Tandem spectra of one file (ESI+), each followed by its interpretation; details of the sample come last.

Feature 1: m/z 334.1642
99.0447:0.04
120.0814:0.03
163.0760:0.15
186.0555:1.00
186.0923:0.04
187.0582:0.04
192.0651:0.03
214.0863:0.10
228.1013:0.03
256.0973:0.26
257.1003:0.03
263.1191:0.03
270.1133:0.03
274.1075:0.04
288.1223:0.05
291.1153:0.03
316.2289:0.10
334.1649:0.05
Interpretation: Ion formula probably C18H24NO5+. This spectrum alone may not be enough to confirm it. Estimated probability 0.55. RT = 621 s.
Peaks:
- 334.1649 = precursor
- 256.0973 = C15H14NO3+ (C3H10O2 lost)
- 214.0863 = C13H12NO2+ (C5H12O3 lost)
- 186.0555 = C11H8NO2+ (C7H16O3 lost)
- 163.0760 = C10H11O2+ (C8H13NO3 lost)

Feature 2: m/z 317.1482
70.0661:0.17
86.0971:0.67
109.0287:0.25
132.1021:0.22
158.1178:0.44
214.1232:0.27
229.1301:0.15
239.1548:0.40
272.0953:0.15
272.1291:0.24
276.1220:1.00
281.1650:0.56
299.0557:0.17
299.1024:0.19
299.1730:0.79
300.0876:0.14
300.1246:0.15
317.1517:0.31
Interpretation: Mass differences fit CH3NO to 272.1291. Small ions: 132.1021 C6H14NO2+, 109.0287 C6H5O2+, 86.0971 C5H12N+. Formula: undetermined. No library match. RT = 603 s

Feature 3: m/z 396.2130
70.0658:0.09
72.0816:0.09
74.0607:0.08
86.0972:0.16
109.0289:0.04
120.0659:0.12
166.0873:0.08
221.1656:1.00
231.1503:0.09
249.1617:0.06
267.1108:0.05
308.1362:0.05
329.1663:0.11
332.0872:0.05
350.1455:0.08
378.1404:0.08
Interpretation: Small ions: 166.0873 C9H12NO2+, 120.0659 C4H10NO3+, 86.0972 C5H12N+, 74.0607 C3H8NO+, 72.0816 C4H10N+, 70.0658 C4H8N+. Tentative formulas, best first: C19H30N3O6+ 0.42. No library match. RT = 618 s

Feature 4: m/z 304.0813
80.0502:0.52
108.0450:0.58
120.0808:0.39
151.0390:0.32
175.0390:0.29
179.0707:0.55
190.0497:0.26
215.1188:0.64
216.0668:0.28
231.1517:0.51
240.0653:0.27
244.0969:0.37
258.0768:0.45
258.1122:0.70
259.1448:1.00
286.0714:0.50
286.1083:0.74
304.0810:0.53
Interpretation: Ion formula probably C15H14NO6+. RT = 608 s

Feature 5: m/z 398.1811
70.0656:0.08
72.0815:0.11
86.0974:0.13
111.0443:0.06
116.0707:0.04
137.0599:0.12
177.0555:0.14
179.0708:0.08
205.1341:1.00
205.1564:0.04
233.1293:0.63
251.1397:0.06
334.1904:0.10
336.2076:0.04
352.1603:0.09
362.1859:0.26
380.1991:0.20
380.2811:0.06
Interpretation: Small ions: 111.0443 C6H7O2+, 86.0974 C5H12N+, 72.0815 C4H10N+, 70.0656 C4H8N+. Formula: undetermined. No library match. RT = 620 s

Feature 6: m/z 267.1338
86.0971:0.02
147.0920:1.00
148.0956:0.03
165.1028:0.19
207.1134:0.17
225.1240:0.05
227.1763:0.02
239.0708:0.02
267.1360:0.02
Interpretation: Ion formula probably C13H19N2O4+. Estimated probability 0.65. RT = 597 s.
Possible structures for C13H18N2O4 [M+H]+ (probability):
- CC(=O)OCC1C(OC(C)=O)CC2CCC1N2C#N 22%
- none of these 78%
Peaks:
- 267.1360 = precursor
- 225.1240 = C11H17N2O3+ (C2H2O lost)
- 207.1134 = C11H15N2O2+ (C2H4O2 lost)
- 165.1028 = C9H13N2O+ (C4H6O3 lost)
- 147.0920 = C9H11N2+ (C4H8O4 lost)

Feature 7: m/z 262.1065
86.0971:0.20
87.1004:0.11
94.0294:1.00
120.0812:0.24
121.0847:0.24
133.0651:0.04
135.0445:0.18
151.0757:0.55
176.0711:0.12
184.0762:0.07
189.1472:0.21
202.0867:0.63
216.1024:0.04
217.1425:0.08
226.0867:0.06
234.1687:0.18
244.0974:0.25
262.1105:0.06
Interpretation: Mass differences fit H2O to 244.0974, C2H4O2 to 202.0867. Tentative formulas, best first: C14H16NO4+ 0.90. If C14H16NO4+: main product ions: 244.0974 C14H14NO3+, 226.0867 C14H12NO2+, 216.1024 C13H14NO2+, 202.0867 C12H12NO2+, 184.0762 C12H10NO+, 176.0711 C10H10NO2+, 151.0757 C9H11O2+, 135.0445 C8H7O2+, 133.0651 C9H9O+, 120.0812 C8H10N+, 94.0294 C5H4NO+. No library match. RT = 613 s

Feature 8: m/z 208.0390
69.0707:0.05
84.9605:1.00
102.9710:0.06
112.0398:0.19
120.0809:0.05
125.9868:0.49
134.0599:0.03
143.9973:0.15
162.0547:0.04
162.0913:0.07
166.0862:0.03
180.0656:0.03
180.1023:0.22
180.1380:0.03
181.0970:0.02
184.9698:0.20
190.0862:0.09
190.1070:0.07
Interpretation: Reads as inorganic or metal-containing ion. Estimated probability 0.80. RT = 604 s

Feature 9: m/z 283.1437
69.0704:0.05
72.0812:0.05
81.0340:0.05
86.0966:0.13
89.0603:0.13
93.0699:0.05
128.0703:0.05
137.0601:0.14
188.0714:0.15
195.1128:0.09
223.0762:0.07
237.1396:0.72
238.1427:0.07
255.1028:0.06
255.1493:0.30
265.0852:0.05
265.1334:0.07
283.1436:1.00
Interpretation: Mass differences fit CO to 255.1493, CH2O2 to 237.1396. Small ions: 93.0699 C7H9+, 89.0603 C4H9O2+, 86.0966 C5H12N+, 81.0340 C5H5O+, 72.0812 C4H10N+, 69.0704 C5H9+. Formula: undetermined. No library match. RT = 620 s

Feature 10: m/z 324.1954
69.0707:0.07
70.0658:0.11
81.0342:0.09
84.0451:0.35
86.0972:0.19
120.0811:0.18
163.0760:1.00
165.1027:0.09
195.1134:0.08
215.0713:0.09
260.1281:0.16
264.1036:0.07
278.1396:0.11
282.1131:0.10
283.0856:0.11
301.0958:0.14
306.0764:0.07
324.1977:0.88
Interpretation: Ion C21H26NO2+, likely [M+H]+ of C21H25NO2; structure open. Estimated probability 0.79. RT = 597 s.
Peaks:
- 324.1977 = precursor
- 163.0760 = C10H11O2+ (C11H15N lost)
- 120.0811 = C8H10N+
- 86.0972 = C5H12N+
- 84.0451 = C4H6NO+
- 81.0342 = C5H5O+
- 70.0658 = C4H8N+
- 69.0707 = C5H9+

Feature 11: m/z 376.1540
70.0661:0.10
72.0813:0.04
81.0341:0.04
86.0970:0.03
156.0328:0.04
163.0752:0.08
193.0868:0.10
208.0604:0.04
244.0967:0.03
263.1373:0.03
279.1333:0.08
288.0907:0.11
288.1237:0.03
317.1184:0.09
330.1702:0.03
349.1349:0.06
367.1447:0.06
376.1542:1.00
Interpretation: Small ions: 86.0970 C5H12N+, 81.0341 C5H5O+, 72.0813 C4H10N+. Formula: undetermined. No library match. RT = 606 s

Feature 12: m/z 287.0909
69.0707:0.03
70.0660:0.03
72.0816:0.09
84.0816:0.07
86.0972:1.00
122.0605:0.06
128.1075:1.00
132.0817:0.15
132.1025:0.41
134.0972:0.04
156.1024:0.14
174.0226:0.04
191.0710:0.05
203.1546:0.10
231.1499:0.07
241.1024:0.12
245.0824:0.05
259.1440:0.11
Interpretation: Small ions: 156.1024 C8H14NO2+, 132.1025 C6H14NO2+, 132.0817 C9H10N+, 128.1075 C7H14NO+, 122.0605 C7H8NO+, 86.0972 C5H12N+, 84.0816 C5H10N+, 72.0816 C4H10N+. Formula: undetermined. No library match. RT = 596 s

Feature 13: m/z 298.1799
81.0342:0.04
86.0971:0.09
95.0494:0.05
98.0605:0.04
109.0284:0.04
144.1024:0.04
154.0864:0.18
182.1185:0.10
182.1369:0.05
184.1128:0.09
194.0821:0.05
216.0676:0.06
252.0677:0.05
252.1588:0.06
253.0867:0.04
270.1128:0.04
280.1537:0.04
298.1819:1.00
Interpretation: Ion formula probably C19H24NO2+. Estimated probability 0.80. RT = 613 s.
Peaks:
- 298.1819 = precursor
- 184.1128 = C13H14N+ (C6H10O2 lost)
- 182.1185 = C10H16NO2+ (C9H8 lost)
- 154.0864 = C8H12NO2+ (C11H12 lost)
- 144.1024 = C7H14NO2+ (C12H10 lost)
- 109.0284 = C6H5O2+ (C13H19N lost)
- 98.0605 = C5H8NO+
- 95.0494 = C6H7O+
- 86.0971 = C5H12N+
- 81.0342 = C5H5O+

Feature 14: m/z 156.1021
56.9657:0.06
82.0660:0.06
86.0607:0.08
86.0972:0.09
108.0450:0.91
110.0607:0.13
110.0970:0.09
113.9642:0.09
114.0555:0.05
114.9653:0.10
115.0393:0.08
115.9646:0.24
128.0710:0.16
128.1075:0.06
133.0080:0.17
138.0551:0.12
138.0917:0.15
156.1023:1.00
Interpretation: Ion C8H14NO2+, likely [M+H]+ of C8H13NO2; structure open. Estimated probability 0.77. RT = 605 s.
Peaks:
- 156.1023 = precursor
- 138.0917 = C8H12NO+ (H2O lost)
- 128.1075 = C7H14NO+ (CO lost)
- 128.0710 = C6H10NO2+ (C2H4 lost)
- 114.0555 = C5H8NO2+ (C3H6 lost)
- 110.0970 = C7H12N+ (CH2O2 lost)
- 110.0607 = C6H8NO+ (C2H6O lost)
- 108.0450 = C6H6NO+ (C2H8O lost)
- 86.0972 = C5H12N+ (C3H2O2 lost)
- 86.0607 = C4H8NO+ (C4H6O lost)
- 82.0660 = C5H8N+ (C3H6O2 lost)

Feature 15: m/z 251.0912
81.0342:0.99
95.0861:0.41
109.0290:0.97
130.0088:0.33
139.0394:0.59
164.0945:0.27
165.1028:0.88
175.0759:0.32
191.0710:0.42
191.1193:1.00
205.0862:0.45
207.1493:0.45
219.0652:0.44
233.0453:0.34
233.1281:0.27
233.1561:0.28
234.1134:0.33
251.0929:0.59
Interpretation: Mass differences fit CH4O to 219.0652, CH2O2 to 205.0862, C2H4O2 to 191.0710. Small ions: 139.0394 C7H7O3+, 109.0290 C6H5O2+, 95.0861 C7H11+, 81.0342 C5H5O+. Formula: undetermined. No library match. RT = 599 s

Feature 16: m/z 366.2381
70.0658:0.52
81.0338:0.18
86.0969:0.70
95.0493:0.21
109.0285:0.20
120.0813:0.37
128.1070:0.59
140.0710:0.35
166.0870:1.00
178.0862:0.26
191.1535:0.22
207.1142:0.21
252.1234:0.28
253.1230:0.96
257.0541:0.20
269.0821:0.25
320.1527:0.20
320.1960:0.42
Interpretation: Ion formula probably C19H32N3O4+. Estimated probability 0.56. RT = 614 s.
Peaks:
- 252.1234 = C13H18NO4+ (C6H14N2 lost)
- 207.1142 = C11H15N2O2+ (C8H17NO2 lost)
- 178.0862 = C10H12NO2+ (C9H20N2O2 lost)
- 166.0870 = C9H12NO2+
- 140.0710 = C7H10NO2+
- 128.1070 = C7H14NO+
- 120.0813 = C8H10N+
- 109.0285 = C6H5O2+
- 95.0493 = C6H7O+
- 86.0969 = C5H12N+
- 81.0338 = C5H5O+
- 70.0658 = C4H8N+

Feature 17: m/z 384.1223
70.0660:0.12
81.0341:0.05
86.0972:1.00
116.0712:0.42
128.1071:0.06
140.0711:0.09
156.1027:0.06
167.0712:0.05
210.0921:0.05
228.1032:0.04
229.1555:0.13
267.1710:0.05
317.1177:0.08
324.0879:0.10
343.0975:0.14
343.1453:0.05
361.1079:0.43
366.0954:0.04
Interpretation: Small ions: 156.1027 C8H14NO2+, 140.0711 C7H10NO2+, 116.0712 C5H10NO2+, 86.0972 C5H12N+, 70.0660 C4H8N+. Formula: undetermined. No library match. RT = 597 s

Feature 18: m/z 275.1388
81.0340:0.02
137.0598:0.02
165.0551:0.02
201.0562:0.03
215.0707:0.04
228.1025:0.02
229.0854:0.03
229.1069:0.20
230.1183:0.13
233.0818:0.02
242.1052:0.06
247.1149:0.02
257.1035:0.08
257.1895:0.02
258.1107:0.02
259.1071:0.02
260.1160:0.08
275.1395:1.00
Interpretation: Ion formula probably C15H19N2O3+. Another ion of the same compound would help confirm this. Estimated probability 0.84. RT = 605 s.
Peaks:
- 275.1395 = precursor
- 260.1160 = C14H16N2O3+•
- 242.1052 = C14H14N2O2+•
- 230.1183 = C14H16NO2+ (CH3NO lost)
- 228.1025 = C14H14NO2+ (CH5NO lost)
- 215.0707 = C13H11O3+ (C2H8N2 lost)
- 201.0562 = C12H9O3+ (C3H10N2 lost)
- 165.0551 = C9H9O3+ (C6H10N2 lost)
- 137.0598 = C8H9O2+ (C7H10N2O lost)
- 81.0340 = C5H5O+ (C10H14N2O2 lost)

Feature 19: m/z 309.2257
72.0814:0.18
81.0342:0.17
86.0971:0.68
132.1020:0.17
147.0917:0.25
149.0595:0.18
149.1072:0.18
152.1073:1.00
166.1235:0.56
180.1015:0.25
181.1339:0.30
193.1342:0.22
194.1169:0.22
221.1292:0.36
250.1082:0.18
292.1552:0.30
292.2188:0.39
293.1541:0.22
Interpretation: Small ions: 86.0971 C5H12N+, 81.0342 C5H5O+, 72.0814 C4H10N+. Formula: undetermined. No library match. RT = 608 s

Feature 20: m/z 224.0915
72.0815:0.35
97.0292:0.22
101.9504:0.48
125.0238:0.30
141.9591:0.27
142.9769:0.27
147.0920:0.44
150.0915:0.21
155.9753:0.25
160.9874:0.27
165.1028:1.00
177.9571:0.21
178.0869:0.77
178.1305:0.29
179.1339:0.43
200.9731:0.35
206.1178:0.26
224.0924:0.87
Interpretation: Ion formula C11H14NO4+; adduct and structure open. Much of the strong signal is not assigned to this ion. RT = 602 s

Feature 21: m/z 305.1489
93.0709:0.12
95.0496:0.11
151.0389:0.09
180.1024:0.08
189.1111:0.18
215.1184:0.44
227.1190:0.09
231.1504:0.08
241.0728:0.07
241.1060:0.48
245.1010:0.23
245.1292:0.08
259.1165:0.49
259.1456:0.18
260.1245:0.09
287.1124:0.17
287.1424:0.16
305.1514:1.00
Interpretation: Ion formula C16H21N2O4+; adduct and structure open. A better scan would help confirm this. RT = 613 s

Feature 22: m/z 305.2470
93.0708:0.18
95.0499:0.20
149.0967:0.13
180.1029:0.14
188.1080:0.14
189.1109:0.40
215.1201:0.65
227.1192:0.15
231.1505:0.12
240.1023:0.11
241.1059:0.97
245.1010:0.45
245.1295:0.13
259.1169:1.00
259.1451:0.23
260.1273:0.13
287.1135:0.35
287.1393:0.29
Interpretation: Ion formula probably C20H33O2+. Much of the strong signal is not assigned to this ion. RT = 613 s

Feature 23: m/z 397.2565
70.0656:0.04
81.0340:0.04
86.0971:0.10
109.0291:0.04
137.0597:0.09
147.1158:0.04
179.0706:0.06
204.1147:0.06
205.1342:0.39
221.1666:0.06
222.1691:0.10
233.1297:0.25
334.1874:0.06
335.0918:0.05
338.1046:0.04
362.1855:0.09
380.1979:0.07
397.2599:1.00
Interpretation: Small ions: 109.0291 C6H5O2+, 86.0971 C5H12N+, 81.0340 C5H5O+, 70.0656 C4H8N+. Formula: undetermined. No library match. RT = 619 s

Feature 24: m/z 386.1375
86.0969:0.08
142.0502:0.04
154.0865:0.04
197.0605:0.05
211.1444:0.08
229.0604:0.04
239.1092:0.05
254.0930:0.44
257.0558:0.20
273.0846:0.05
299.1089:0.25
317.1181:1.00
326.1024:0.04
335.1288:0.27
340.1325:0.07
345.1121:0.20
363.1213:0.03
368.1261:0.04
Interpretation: Small ions: 86.0969 C5H12N+. Formula: undetermined. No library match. RT = 602 s

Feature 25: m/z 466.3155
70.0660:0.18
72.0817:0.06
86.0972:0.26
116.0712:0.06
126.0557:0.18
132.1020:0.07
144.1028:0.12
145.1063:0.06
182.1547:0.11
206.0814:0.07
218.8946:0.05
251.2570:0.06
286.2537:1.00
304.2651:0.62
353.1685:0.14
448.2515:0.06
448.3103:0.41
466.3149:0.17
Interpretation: Ion C26H44NO6+, likely [M+H]+ of C26H43NO6; structure open. Estimated probability 0.87. RT = 597 s.
Peaks:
- 466.3149 = precursor
- 304.2651 = C20H34NO+ (C6H10O5 lost)
- 286.2537 = C20H32N+ (C6H12O6 lost)
- 206.0814 = C11H12NO3+
- 182.1547 = C11H20NO+
- 144.1028 = C7H14NO2+
- 132.1020 = C6H14NO2+
- 126.0557 = C6H8NO2+
- 116.0712 = C5H10NO2+
- 86.0972 = C5H12N+
- 72.0817 = C4H10N+
- 70.0660 = C4H8N+

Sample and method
Source given for the study: cereal vinegar sediment (food)
Acquired on: Q Exactive HF-X
Extract: 80% methanol
Material: cereal vinegar sediment
Method: positive mode, HSS T3, Q Exactive HF-X
Data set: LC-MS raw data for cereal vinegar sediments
